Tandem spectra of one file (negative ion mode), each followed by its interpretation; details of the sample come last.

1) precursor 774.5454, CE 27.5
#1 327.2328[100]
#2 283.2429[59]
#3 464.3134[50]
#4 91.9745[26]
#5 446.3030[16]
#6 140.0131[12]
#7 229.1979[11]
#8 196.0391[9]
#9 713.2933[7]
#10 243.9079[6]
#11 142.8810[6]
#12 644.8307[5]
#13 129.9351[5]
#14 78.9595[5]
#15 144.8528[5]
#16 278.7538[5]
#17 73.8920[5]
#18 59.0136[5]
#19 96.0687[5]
Fragment formulas: 464.3134 C23H47NO6P-, 446.3030 C23H45NO5P-, 283.2429 C21H31-. Tentatively the lipid PE O-40:7 (C45H78NO7P, [M-H]-). Eluted at 702 s.

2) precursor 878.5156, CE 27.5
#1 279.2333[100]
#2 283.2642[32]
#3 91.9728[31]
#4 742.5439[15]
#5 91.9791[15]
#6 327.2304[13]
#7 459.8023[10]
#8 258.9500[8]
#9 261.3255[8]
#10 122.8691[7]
Tentatively the lipid PS 38:4 (C44H78NO10P, [M-H+HCOONa]-). Another ion of the same compound would help confirm this. Eluted at 703 s.

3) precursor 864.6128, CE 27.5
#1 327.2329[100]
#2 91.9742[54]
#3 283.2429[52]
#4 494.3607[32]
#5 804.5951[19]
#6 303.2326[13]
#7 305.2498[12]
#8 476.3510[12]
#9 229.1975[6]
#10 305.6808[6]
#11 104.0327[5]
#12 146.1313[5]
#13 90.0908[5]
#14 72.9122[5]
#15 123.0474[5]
Mass differences fit C2H4O2 to 804.5951. Assigned ions: 804.5951 C47H83NO7P-, 494.3607 C25H53NO6P-, 303.2326 C20H31O2-, 283.2429 C21H31-. Tentatively the lipid PC O-40:6 (C48H86NO7P, [M+HCOO]-). Eluted at 706 s.

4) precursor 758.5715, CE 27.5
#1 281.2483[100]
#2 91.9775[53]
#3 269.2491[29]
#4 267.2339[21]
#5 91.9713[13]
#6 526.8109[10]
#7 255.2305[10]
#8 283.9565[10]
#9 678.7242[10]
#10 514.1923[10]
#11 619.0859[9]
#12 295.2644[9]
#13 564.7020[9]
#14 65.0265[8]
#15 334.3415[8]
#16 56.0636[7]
Ion C42H81NO8P-, likely [M-H]- of C42H82NO8P; structure open. Class: Glycerophospholipids. This scan alone may not settle the call. Eluted at 706 s.

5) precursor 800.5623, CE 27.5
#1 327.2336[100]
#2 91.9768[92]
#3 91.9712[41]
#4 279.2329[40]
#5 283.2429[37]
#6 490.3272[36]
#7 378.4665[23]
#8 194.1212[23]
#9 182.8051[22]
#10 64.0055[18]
Peaks explained: 283.2429 C21H31-, 279.2329 C18H31O2-. Likely the lipid PE O-42:8 (C47H80NO7P, [M-H]-). Eluted at 707 s.

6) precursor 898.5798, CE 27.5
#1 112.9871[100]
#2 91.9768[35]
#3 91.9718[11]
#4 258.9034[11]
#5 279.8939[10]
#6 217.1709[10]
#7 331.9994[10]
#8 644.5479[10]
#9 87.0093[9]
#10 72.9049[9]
Ion formula probably C46H86NNaO12P-. Another ion of the same compound would help confirm this. Eluted at 709 s.

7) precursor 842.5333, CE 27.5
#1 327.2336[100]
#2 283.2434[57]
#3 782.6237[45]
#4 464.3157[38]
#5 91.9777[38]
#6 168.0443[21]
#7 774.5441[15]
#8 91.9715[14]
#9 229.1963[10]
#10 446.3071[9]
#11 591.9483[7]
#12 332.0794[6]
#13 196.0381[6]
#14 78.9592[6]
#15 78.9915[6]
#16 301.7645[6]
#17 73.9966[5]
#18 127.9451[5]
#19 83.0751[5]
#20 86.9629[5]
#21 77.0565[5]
Likely the lipid PE O-40:7 (C45H78NO7P, [M-H+HCOONa]-). Another ion of the same compound would help confirm this. Eluted at 709 s.

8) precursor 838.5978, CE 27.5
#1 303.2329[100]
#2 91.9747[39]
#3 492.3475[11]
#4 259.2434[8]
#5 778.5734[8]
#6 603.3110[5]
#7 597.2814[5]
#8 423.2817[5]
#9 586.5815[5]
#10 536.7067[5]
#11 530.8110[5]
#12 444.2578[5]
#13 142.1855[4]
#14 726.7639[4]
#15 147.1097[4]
Assigned ions: 492.3475 C25H51NO6P-, 303.2329 C20H31O2-. Ion C47H85NO9P-, likely [M+HCOO]- of C46H84NO7P; structure open. Class: Glycerophospholipids. Eluted at 710 s.

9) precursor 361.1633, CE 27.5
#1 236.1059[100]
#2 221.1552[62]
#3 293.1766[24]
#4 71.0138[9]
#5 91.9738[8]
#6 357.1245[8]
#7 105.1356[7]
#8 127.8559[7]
Small ions: 71.0138 C3H3O2-. Tentative formulas, best first: C20H25O6- 0.44. Eluted at 710 s.

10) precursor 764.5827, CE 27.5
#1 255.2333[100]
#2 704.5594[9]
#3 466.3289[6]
Fragment formulas: 704.5594 C39H79NO7P-, 466.3289 C23H49NO6P-, 255.2333 C16H31O2-. Ion C41H83NO9P-, likely [M+HCOO]- of C40H82NO7P; structure open. Class: Glycerophospholipids. Eluted at 713 s.

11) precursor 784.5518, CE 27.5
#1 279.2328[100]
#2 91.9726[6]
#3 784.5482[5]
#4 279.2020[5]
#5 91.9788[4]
[M-H]- of C43H80NO9P; a weak lead is CCCCCC=CCC=CCCCCCCCC(=O)OC(COC(=O)CCCCCCCCCCCCCCC)COP(=O)(O)OCCNC(=O)CCC or something close to it. Class: Glycerophospholipids. Eluted at 713 s.
Ranked candidates for C43H80NO9P [M-H]-: CCCCCC=CCC=CCCCCCCCC(=O)OC(COC(=O)CCCCCCCCCCCCCCC)COP(=O)(O)OCCNC(=O)CCC (6%); CCCCCC=CCC=CCCCCCCCC(=O)OC(COC(C)=O)COP(=O)(O)OCCNC(=O)CCCCCCCCCCCCCCCCC (6%); CCCCCC=CCC=CCCCCCCCC(=O)OCC(COP(=O)(O)OCCNC(=O)CCCCCCCCCCCCCCCCC)OC(C)=O (4%); not listed (84%)

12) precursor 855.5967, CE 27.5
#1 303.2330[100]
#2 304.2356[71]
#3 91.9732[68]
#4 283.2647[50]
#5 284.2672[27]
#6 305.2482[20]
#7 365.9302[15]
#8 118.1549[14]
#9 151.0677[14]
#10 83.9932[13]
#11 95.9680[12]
[M+HCOO]- of PC 38:4, C46H84NO8P. The selected precursor is its M+1 isotope peak. Eluted at 713 s.

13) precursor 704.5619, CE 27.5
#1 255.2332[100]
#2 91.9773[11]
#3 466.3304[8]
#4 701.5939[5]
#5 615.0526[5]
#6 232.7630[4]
Ion C39H79NO7P-, likely [M-H]- of C39H80NO7P; structure open. Class: Glycerophospholipids. This scan alone may not settle the call. Eluted at 716 s.

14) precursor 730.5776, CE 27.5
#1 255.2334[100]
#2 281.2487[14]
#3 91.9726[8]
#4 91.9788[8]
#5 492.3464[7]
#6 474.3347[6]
Peaks explained: 281.2487 C18H33O2-, 255.2334 C16H31O2-. Ion C41H81NO7P-, likely [M-H]- of C41H82NO7P; structure open. Class: Glycerophospholipids. Eluted at 722 s.

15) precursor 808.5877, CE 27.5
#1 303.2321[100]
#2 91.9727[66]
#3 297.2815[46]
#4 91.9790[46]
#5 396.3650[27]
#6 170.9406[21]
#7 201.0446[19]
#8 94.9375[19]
Assigned ions: 303.2321 C20H31O2-, 297.2815 C19H37O2-. Ion C46H83NO8P-, likely [M-H]- of C46H84NO8P; structure open. Eluted at 730 s.

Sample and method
Sample origin: Mus musculus
MS platform: Thermo Q Exactive Orbitrap
Material: blood plasma
Medium: control diet
Treatment: vehicle
Run details: chromatography: Reversed phase; Thermo Acclaim C30 (150 x 2.1mm,3um); sample source: Plasma
Dataset: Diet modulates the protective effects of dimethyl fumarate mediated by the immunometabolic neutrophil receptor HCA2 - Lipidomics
